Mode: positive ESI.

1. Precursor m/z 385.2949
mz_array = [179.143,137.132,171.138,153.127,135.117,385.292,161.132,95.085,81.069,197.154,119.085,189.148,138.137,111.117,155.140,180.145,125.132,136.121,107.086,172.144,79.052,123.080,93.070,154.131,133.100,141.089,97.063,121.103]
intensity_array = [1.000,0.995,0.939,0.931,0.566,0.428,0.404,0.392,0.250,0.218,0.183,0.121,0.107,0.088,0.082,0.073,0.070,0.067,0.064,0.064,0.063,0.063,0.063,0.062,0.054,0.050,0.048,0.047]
assignment = ["C12H19O+","C10H17+","C10H19O2+","C10H17O+","C10H15+","C22H41O5+ precursor","C12H17+","C7H11+","C6H9+","C12H21O2+","C9H11+","C10H21O3+","","C8H15+","","","C9H17+","","C8H11+","","","C8H11O+","C7H9+","","C10H13+","","",""]
-> Tentative composition C22H41O5+. Estimated probability 0.72. tR 397 s.

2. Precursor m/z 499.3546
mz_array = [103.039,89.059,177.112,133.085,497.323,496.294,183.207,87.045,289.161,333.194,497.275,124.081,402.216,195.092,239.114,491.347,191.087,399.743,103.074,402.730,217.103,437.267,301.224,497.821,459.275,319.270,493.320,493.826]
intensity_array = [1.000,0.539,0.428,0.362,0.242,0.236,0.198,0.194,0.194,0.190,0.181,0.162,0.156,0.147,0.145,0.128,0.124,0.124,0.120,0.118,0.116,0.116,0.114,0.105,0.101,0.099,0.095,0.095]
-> Fragments with one fitting formula: 103.039 C4H7O3+, 89.059 C4H9O2+. No confident formula. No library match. tR 406 s.

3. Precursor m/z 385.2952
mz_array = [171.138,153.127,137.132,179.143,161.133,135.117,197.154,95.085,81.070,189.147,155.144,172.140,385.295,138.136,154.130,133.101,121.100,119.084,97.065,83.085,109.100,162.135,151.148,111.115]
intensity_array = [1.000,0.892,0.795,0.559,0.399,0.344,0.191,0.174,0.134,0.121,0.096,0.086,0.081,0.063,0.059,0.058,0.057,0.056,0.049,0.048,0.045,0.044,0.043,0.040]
assignment = ["C10H19O2+","C10H17O+","C10H17+","C12H19O+","","C10H15+","C12H21O2+","C7H11+","C6H9+","C10H21O3+","","","C22H41O5+ precursor","","","C10H13+","","C9H11+","C6H9O+","C6H11+","C8H13+","","C11H19+",""]
-> Tentative composition C22H41O5+. Estimated probability 0.72. tR 399 s.

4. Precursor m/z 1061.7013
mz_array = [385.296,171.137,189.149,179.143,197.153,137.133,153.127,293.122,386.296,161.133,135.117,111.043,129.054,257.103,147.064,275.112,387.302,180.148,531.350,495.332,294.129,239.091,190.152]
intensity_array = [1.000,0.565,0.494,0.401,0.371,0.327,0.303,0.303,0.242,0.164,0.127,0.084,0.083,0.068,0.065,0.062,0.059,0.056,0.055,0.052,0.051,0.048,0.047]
assignment = ["","C10H19O2+","C10H21O3+","C12H19O+","C12H21O2+","C10H17+","C10H17O+","C12H21O8+","","C12H17+","C10H15+","C6H7O2+","C6H9O3+","","","C12H19O7+","","","","C28H47O7+","","C12H15O5+",""]
-> Ion C56H101O18+, likely [2M+H]+ of C28H50O9; structure open. This ion alone may not settle the call. Estimated probability 0.75. tR 399 s.

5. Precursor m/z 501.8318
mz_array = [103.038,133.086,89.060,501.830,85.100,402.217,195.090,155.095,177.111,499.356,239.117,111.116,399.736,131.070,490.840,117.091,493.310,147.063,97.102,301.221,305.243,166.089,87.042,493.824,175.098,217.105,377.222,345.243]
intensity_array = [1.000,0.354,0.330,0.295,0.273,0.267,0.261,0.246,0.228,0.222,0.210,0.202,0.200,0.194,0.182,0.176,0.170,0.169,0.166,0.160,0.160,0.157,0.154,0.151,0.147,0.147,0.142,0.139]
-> Fragments with one fitting formula: 133.086 C6H13O3+, 131.070 C6H11O3+, 117.091 C6H13O2+, 111.116 C8H15+, 103.038 C4H7O3+, 89.060 C4H9O2+. No confident formula. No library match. tR 404 s.

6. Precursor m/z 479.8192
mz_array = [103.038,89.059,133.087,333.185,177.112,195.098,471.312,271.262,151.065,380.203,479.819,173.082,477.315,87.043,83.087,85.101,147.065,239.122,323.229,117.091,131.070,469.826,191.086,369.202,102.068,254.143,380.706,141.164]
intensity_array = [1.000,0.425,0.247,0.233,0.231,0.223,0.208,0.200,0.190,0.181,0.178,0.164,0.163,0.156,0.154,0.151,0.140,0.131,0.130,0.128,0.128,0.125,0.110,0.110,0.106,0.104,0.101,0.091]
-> Fragments with one fitting formula: 173.082 C9H9N4+, 141.164 C10H21+, 131.070 C6H11O3+, 103.038 C4H7O3+, 89.059 C4H9O2+, 85.101 C6H13+. No confident formula. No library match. tR 406 s.

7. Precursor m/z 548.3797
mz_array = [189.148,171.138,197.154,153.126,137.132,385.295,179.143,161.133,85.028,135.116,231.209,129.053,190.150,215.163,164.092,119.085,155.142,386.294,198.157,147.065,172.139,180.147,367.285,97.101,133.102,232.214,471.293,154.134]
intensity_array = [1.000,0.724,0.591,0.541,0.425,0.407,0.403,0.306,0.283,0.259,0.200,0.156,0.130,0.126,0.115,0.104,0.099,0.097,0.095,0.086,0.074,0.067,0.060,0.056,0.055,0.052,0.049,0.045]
assignment = ["C10H21O3+","C10H19O2+","C12H21O2+","C10H17O+","C10H17+","C22H41O5+","C12H19O+","C12H17+","C4H5O2+","C10H15+","C17H27+","","","C12H23O3+","C6H14NO4+","C9H11+","","","","C6H11O4+","","","C22H39O4+","C7H13+","","","C25H43O8+ (C3H11NO lost)",""]
-> Ion C28H54NO9+, likely [M+NH4]+ of C28H50O9; structure open. Class: Fatty Acyls. Estimated probability 0.95. tR 400 s.
Chance of each structure for C28H50O9 [M+NH4]+: CCCCCCC=CCC(CC(=O)OC(CCCCCCC)CC(=O)O)OC1OC(C)C(O)C(O)C1O: 0.29; CCCCCCC=CCC(CC(=O)O)OC(=O)CC(CCCCCCC)OC1OC(C)C(O)C(O)C1O (in silico): 0.04; not listed: 0.67

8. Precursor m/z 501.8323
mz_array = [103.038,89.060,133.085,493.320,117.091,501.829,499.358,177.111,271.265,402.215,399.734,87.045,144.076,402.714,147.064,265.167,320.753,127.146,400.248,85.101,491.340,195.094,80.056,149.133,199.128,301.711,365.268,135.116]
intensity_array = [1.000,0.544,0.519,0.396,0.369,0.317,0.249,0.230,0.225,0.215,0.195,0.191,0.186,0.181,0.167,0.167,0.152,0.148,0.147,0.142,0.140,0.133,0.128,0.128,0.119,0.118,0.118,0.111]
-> Fragments with one fitting formula: 149.133 C11H17+, 144.076 C5H10N3O2+, 135.116 C10H15+, 117.091 C6H13O2+, 103.038 C4H7O3+, 89.060 C4H9O2+, 85.101 C6H13+. No confident formula. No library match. tR 406 s.

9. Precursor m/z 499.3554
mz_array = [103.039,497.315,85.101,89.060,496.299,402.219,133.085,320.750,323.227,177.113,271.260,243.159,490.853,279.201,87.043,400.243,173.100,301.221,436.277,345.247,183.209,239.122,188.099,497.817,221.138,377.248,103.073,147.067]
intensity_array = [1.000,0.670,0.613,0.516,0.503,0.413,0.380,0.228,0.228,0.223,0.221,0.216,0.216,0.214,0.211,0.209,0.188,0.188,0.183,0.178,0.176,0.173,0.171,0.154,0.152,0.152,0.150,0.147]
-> Fragments with one fitting formula: 103.039 C4H7O3+, 89.060 C4H9O2+, 87.043 C4H7O2+, 85.101 C6H13+. No confident formula. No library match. tR 405 s.

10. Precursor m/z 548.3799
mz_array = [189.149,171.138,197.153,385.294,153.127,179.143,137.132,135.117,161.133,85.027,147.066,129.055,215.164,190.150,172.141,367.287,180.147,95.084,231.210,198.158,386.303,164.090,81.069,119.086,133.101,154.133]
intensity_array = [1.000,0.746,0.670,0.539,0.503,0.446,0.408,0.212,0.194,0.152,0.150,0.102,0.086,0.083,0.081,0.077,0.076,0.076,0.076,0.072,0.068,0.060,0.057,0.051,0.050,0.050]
assignment = ["C10H21O3+","C10H19O2+","C12H21O2+","C22H41O5+","C10H17O+","C12H19O+","C10H17+","C10H15+","C12H17+","C4H5O2+","","C6H9O3+","C12H23O3+","","","","","","C17H27+","","","","C6H9+","C9H11+","C10H13+",""]
-> Ion C28H54NO9+, likely [M+NH4]+ of C28H50O9; structure open. Estimated probability 0.95. tR 397 s.
Chance of each structure for C28H50O9 [M+NH4]+: CCCCCCC=CCC(CC(=O)OC(CCCCCCC)CC(=O)O)OC1OC(C)C(O)C(O)C1O: 0.29; CCCCCCC=CCC(CC(=O)O)OC(=O)CC(CCCCCCC)OC1OC(C)C(O)C(O)C1O (in silico): 0.04; not listed: 0.67

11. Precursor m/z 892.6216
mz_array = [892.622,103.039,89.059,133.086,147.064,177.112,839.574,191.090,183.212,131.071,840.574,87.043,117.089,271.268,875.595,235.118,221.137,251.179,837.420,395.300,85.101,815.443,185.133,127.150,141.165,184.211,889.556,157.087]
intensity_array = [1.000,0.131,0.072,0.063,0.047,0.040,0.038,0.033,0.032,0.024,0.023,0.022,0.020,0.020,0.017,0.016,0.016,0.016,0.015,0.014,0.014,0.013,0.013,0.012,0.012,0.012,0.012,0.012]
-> Neutral losses: NH3 to 875.595. Fragments with one fitting formula: 133.086 C6H13O3+, 103.039 C4H7O3+, 89.059 C4H9O2+, 85.101 C6H13+. No confident formula. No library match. tR 406 s.

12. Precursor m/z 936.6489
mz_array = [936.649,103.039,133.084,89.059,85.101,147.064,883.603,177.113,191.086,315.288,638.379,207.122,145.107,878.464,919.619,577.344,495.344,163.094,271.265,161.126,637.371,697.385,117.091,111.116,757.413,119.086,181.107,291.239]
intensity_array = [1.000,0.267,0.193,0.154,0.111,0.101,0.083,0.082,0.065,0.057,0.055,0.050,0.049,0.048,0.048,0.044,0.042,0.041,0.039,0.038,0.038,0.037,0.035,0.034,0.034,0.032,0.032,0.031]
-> Neutral losses: NH3 to 919.619. Fragments with one fitting formula: 117.091 C6H13O2+, 111.116 C8H15+, 103.039 C4H7O3+, 85.101 C6H13+. No confident formula. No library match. tR 407 s.

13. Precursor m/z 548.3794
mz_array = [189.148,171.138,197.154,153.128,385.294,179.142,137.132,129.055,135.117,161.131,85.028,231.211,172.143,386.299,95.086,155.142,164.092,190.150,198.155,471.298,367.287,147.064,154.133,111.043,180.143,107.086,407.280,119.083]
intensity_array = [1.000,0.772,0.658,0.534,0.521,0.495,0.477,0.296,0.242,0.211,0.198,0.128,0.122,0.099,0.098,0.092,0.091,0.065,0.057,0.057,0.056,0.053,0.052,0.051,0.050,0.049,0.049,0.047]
assignment = ["C10H21O3+","C10H19O2+","C12H21O2+","C10H17O+","C22H41O5+","","C10H17+","C6H9O3+","C10H15+","","C4H5O2+","C17H27+","","","C7H11+","C10H19O+","","","","","","C6H11O4+","","C6H7O2+","","C8H11+","",""]
-> Ion C28H54NO9+, likely [M+NH4]+ of C28H50O9; structure open. Estimated probability 0.96. tR 399 s.
Chance of each structure for C28H50O9 [M+NH4]+: CCCCCCC=CCC(CC(=O)OC(CCCCCCC)CC(=O)O)OC1OC(C)C(O)C(O)C1O: 0.29; CCCCCCC=CCC(CC(=O)O)OC(=O)CC(CCCCCCC)OC1OC(C)C(O)C(O)C1O (in silico): 0.04; not listed: 0.67

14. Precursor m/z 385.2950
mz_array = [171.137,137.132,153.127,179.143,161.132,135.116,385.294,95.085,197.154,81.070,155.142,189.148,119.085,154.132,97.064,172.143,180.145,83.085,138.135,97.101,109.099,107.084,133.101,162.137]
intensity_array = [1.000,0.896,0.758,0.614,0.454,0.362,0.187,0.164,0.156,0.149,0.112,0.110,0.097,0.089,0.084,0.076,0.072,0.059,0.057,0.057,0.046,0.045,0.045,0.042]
assignment = ["C10H19O2+","C10H17+","C10H17O+","C12H19O+","C12H17+","C10H15+","C22H41O5+ precursor","C7H11+","C12H21O2+","C6H9+","C10H19O+","C10H21O3+","C9H11+","","C6H9O+","","","C6H11+","","C7H13+","","","C10H13+",""]
-> Tentative composition C22H41O5+. Estimated probability 0.72. tR 398 s.

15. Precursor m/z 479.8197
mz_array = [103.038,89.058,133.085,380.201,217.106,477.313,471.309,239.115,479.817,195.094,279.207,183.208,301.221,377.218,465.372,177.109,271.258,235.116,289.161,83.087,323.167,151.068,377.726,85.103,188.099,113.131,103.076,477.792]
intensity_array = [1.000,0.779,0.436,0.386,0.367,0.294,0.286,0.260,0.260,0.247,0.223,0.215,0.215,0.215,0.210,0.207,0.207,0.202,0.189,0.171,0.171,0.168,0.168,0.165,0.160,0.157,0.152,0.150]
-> Fragments with one fitting formula: 103.076 C5H11O2+. No confident formula. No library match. tR 405 s.

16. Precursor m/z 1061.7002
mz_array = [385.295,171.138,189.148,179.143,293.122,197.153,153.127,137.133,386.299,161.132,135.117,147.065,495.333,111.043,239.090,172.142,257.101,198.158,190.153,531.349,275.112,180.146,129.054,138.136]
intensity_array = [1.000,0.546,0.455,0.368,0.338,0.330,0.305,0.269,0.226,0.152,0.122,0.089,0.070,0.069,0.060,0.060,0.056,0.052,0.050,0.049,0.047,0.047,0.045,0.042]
assignment = ["C22H41O5+","C10H19O2+","C10H21O3+","C12H19O+","C12H21O8+","C12H21O2+","C10H17O+","C10H17+","","C12H17+","C10H15+","C6H11O4+","","C6H7O2+","C12H15O5+","","C12H17O6+","","","","C12H19O7+","","C6H9O3+",""]
-> Ion C56H101O18+, likely [2M+H]+ of C28H50O9; structure open. This ion alone may not settle the call. Estimated probability 0.81. tR 398 s.

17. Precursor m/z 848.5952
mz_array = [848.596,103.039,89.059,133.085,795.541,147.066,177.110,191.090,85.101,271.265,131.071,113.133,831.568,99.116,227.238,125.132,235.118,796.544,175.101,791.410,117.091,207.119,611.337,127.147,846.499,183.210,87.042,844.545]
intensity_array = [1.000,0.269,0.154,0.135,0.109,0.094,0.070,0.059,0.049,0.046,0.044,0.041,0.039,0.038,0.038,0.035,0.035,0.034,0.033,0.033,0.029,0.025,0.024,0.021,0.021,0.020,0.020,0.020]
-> Neutral losses: NH3 to 831.568. Fragments with one fitting formula: 133.085 C6H13O3+, 125.132 C9H17+, 117.091 C6H13O2+, 103.039 C4H7O3+, 89.059 C4H9O2+, 85.101 C6H13+. No confident formula. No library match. tR 407 s.

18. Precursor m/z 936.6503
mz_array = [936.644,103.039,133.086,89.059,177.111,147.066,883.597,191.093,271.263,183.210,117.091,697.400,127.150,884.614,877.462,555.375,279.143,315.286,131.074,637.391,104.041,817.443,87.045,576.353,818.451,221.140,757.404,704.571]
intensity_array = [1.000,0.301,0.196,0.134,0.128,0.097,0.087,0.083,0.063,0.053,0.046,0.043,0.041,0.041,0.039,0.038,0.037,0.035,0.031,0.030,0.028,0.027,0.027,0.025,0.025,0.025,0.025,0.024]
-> Fragments with one fitting formula: 147.066 C7H7N4+, 133.086 C6H13O3+, 117.091 C6H13O2+, 103.039 C4H7O3+, 89.059 C4H9O2+. No confident formula. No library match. tR 406 s.

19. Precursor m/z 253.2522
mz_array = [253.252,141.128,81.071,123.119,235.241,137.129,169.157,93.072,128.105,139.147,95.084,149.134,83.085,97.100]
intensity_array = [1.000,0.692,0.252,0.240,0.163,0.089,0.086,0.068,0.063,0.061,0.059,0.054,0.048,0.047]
assignment = ["C17H33O+ precursor","C9H17O+","","","C17H31+ (H2O lost)","","","","","C10H19+","","","C6H11+","C7H13+"]
-> Ion C17H33O+, likely [M+H]+ of C17H32O; structure open. This scan alone may not settle the call. Estimated probability 0.73. tR 396 s.

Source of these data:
Organism or sample type: Homo sapiens
Mass spectrometer: maXis
Preparation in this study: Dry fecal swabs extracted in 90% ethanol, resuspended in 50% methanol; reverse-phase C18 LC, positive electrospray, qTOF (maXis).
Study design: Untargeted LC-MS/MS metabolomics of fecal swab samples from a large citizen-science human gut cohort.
Material: feces
Extract: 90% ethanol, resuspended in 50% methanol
Study: AmericanGut3K dataset
Repository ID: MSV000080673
